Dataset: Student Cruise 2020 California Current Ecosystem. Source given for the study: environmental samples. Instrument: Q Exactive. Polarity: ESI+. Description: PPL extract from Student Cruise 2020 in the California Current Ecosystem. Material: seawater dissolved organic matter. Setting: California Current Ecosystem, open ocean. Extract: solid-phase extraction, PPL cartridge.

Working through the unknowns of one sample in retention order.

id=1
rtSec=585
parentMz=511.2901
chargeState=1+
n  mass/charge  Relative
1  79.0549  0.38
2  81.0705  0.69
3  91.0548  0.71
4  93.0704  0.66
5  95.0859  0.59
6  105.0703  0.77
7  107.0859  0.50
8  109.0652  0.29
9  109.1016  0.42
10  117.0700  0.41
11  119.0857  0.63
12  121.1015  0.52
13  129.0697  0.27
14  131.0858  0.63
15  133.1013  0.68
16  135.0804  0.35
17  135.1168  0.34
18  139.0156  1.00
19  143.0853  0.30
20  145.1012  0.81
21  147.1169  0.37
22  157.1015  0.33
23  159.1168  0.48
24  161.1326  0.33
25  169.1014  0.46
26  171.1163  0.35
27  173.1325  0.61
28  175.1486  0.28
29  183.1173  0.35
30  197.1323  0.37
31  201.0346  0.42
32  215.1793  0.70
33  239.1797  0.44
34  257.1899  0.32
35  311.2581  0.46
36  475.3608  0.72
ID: Tentative composition C27H43O9+. Another ion of the same compound would help confirm this. Estimated probability 0.82.
Peak formulas, by exact mass: 79.0549: C6H7+ | 81.0705: C6H9+ | 91.0548: C7H7+ | 93.0704: C7H9+ | 95.0859: C7H11+ | 105.0703: C8H9+ | 107.0859: C8H11+ | 109.0652: C7H9O+ | 109.1016: C8H13+ | 117.0700: C9H9+ | 119.0857: C9H11+ | 121.1015: C9H13+ | 129.0697: C10H9+ | 131.0858: C10H11+ | 133.1013: C10H13+ | 135.0804: C9H11O+ | 135.1168: C10H15+ | 143.0853: C11H11+ | 145.1012: C11H13+ | 147.1169: C11H15+ | 157.1015: C12H13+ | 159.1168: C12H15+ | 161.1326: C12H17+ | 169.1014: C13H13+ | 171.1163: C13H15+ | 173.1325: C13H17+ | 175.1486: C13H19+ | 183.1173: C14H15+ | 197.1323: C15H17+ | 215.1793: C16H23+ | 239.1797: C18H23+ | 257.1899: C18H25O+ | 311.2581: C19H35O3+

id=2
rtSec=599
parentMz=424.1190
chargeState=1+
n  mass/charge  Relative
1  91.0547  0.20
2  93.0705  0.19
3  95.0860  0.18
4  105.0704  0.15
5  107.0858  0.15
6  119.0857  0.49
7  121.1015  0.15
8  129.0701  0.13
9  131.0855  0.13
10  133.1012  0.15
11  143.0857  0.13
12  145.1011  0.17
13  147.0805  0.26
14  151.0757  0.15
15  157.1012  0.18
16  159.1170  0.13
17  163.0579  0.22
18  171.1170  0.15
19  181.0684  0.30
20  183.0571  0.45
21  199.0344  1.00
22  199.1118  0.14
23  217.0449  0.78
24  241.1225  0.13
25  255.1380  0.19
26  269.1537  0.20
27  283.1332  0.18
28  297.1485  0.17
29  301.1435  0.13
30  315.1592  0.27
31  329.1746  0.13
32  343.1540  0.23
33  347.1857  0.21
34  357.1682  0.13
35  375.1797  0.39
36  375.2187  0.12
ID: Low-mass fragments fit 171.1170 C13H15+, 159.1170 C12H15+, 157.1012 C12H13+, 151.0757 C9H11O2+, 147.0805 C10H11O+, 143.0857 C11H11+, 133.1012 C10H13+, 131.0855 C10H11+, 129.0701 C10H9+, 121.1015 C9H13+, 119.0857 C9H11+, 107.0858 C8H11+, 105.0704 C8H9+, 95.0860 C7H11+, 93.0705 C7H9+, 91.0547 C7H7+. Commonly read as 91.0547 (benzyl or tropylium), though other structures fit.

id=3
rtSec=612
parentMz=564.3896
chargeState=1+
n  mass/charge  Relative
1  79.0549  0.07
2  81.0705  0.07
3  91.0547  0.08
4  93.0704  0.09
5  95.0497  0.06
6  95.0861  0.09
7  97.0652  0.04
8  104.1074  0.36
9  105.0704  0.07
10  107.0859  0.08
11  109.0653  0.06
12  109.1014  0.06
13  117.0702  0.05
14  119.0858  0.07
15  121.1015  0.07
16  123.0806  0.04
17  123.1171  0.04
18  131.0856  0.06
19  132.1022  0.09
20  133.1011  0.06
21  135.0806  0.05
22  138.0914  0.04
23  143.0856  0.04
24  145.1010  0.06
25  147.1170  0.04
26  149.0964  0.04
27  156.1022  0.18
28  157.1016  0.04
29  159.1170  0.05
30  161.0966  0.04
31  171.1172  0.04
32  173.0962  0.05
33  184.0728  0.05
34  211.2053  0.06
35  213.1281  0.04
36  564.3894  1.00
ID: Tentative composition C32H54NO7+. Estimated probability 0.52.
Peak formulas, by exact mass: 79.0549: C6H7+ | 81.0705: C6H9+ | 91.0547: C7H7+ | 93.0704: C7H9+ | 95.0497: C6H7O+ | 95.0861: C7H11+ | 97.0652: C6H9O+ | 104.1074: C5H14NO+ | 105.0704: C8H9+ | 107.0859: C8H11+ | 109.0653: C7H9O+ | 109.1014: C8H13+ | 117.0702: C9H9+ | 119.0858: C9H11+ | 121.1015: C9H13+ | 123.0806: C8H11O+ | 123.1171: C9H15+ | 131.0856: C10H11+ | 132.1022: C6H14NO2+ | 133.1011: C10H13+ | 135.0806: C9H11O+ | 138.0914: C8H12NO+ | 143.0856: C11H11+ | 145.1010: C11H13+ | 147.1170: C11H15+ | 149.0964: C10H13O+ | 156.1022: C8H14NO2+ | 157.1016: C12H13+ | 159.1170: C12H15+ | 161.0966: C11H13O+ | 171.1172: C13H15+ | 173.0962: C12H13O+ | 184.0728: C9H12O4+• | 211.2053: C14H27O+ | 213.1281: C15H17O+ | 564.3894: precursor

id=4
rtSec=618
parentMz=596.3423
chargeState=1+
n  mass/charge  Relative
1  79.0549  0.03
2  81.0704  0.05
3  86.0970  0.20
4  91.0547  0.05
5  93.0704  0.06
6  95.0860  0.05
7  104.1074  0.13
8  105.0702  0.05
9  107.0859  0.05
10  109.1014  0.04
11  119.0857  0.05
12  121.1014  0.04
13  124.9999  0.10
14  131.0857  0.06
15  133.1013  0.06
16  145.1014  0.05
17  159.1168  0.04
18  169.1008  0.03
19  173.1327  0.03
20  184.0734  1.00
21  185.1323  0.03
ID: Candidate ion formulas, none certain: C31H50NO10+ 0.73. If C31H50NO10+: main product ions: 145.1014 C11H13+, 133.1013 C10H13+, 131.0857 C10H11+, 121.1014 C9H13+, 119.0857 C9H11+, 107.0859 C8H11+, 105.0702 C8H9+, 95.0860 C7H11+, 93.0704 C7H9+, 91.0547 C7H7+, 81.0704 C6H9+.

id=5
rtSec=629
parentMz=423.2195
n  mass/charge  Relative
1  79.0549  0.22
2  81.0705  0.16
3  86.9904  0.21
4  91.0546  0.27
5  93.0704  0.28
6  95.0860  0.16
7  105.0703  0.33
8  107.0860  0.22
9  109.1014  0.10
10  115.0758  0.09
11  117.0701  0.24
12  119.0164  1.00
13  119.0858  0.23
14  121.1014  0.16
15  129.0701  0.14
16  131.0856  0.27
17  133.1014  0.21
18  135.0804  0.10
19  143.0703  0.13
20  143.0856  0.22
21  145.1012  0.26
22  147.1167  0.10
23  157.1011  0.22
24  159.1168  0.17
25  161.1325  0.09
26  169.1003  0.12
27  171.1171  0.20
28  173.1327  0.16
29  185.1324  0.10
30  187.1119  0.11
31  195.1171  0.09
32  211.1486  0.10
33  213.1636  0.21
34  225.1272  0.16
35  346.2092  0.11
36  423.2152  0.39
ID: Tentative composition C23H35O5S+. Estimated probability 0.65.
Peak formulas, by exact mass: 79.0549: C6H7+ | 81.0705: C6H9+ | 86.9904: C3H3OS+ | 91.0546: C7H7+ | 93.0704: C7H9+ | 95.0860: C7H11+ | 105.0703: C8H9+ | 107.0860: C8H11+ | 109.1014: C8H13+ | 115.0758: C6H11O2+ | 117.0701: C9H9+ | 119.0164: C4H7O2S+ | 119.0858: C9H11+ | 121.1014: C9H13+ | 129.0701: C10H9+ | 131.0856: C10H11+ | 133.1014: C10H13+ | 135.0804: C9H11O+ | 143.0703: C7H11O3+ | 143.0856: C11H11+ | 145.1012: C11H13+ | 147.1167: C11H15+ | 157.1011: C12H13+ | 159.1168: C12H15+ | 161.1325: C12H17+ | 171.1171: C13H15+ | 173.1327: C13H17+ | 185.1324: C14H17+ | 187.1119: C13H15O+ | 195.1171: C15H15+ | 211.1486: C16H19+ | 213.1636: C16H21+ | 225.1272: C16H17O+ (C7H18O4S lost)

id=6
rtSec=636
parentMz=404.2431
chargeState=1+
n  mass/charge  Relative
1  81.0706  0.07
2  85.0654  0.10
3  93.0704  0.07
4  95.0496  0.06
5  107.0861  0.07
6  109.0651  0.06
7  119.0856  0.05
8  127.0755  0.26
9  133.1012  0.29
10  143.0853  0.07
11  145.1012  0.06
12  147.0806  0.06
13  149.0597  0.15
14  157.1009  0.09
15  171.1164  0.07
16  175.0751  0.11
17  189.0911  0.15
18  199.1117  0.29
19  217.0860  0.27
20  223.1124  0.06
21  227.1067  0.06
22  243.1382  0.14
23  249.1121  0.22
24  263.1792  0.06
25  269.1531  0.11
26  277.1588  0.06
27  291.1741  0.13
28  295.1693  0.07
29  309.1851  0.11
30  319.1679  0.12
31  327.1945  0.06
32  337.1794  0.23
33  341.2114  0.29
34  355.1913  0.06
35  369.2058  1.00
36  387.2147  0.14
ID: Likely formula C23H30O5 ([M+NH4]+, ion C23H34NO5+). Estimated probability 0.96.
Peak formulas, by exact mass: 81.0706: C6H9+ | 85.0654: C5H9O+ | 93.0704: C7H9+ | 95.0496: C6H7O+ | 107.0861: C8H11+ | 109.0651: C7H9O+ | 119.0856: C9H11+ | 127.0755: C7H11O2+ | 133.1012: C10H13+ | 143.0853: C11H11+ | 145.1012: C11H13+ | 147.0806: C10H11O+ | 149.0597: C9H9O2+ | 157.1009: C12H13+ | 171.1164: C13H15+ | 175.0751: C11H11O2+ | 189.0911: C12H13O2+ | 199.1117: C14H15O+ | 217.0860: C13H13O3+ (C10H21NO2 lost) | 227.1067: C15H15O2+ (C8H19NO3 lost) | 243.1382: C16H19O2+ (C7H15NO3 lost) | 249.1121: C14H17O4+ (C9H17NO lost) | 263.1792: C20H23+ (C3H11NO5 lost) | 277.1588: C20H21O+ (C3H13NO4 lost) | 295.1693: C20H23O2+ (C3H11NO3 lost) | 309.1851: C21H25O2+ (C2H9NO3 lost) | 341.2114: C22H29O3+ (CH5NO2 lost) | 355.1913: C22H27O4+ (CH7NO lost)

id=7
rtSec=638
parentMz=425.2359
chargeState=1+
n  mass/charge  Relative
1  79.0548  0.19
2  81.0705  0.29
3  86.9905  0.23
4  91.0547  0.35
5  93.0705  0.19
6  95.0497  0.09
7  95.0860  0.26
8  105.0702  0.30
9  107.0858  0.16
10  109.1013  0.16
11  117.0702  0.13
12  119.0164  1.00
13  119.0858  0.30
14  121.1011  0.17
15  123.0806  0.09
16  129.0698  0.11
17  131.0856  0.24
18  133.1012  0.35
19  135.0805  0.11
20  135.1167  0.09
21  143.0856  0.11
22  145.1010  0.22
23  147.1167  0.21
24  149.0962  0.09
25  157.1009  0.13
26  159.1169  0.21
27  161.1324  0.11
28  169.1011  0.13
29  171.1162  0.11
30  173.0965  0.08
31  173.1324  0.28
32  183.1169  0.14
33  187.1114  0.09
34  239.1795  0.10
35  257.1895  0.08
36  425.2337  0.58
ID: Candidate ion formulas, none certain: C23H37O5S+ 0.17. Low-mass fragments fit 161.1324 C12H17+, 159.1169 C12H15+, 149.0962 C10H13O+, 143.0856 C11H11+, 135.0805 C9H11O+, 133.1012 C10H13+, 131.0856 C10H11+, 129.0698 C10H9+, 123.0806 C8H11O+, 121.1011 C9H13+, 119.0858 C9H11+, 117.0702 C9H9+, 109.1013 C8H13+, 107.0858 C8H11+, 105.0702 C8H9+, 95.0860 C7H11+, 95.0497 C6H7O+, 93.0705 C7H9+, 91.0547 C7H7+, 81.0705 C6H9+, 79.0548 C6H7+. Commonly read as 91.0547 (benzyl or tropylium), though other structures fit.

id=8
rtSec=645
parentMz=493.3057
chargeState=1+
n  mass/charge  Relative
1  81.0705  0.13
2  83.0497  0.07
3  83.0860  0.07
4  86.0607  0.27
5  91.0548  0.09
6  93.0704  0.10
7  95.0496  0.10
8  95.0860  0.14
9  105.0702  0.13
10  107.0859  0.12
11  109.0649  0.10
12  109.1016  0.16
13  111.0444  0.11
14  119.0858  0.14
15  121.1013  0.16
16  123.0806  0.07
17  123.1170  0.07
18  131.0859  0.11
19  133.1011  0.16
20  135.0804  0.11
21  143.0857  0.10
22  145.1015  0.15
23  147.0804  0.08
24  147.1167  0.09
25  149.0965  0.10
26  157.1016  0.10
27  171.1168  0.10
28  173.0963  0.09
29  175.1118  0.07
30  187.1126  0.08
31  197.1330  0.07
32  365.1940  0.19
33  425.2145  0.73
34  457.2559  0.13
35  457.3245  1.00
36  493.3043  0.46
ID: Low-mass fragments fit 173.0963 C12H13O+, 157.1016 C12H13+, 149.0965 C10H13O+, 147.0804 C10H11O+, 145.1015 C11H13+, 143.0857 C11H11+, 135.0804 C9H11O+, 133.1011 C10H13+, 131.0859 C10H11+, 123.1170 C9H15+, 123.0806 C8H11O+, 121.1013 C9H13+, 119.0858 C9H11+, 111.0444 C6H7O2+, 109.1016 C8H13+, 109.0649 C7H9O+, 107.0859 C8H11+, 105.0702 C8H9+, 95.0860 C7H11+, 95.0496 C6H7O+, 93.0704 C7H9+, 91.0548 C7H7+, 86.0607 C4H8NO+, 83.0860 C6H11+, 83.0497 C5H7O+, 81.0705 C6H9+.
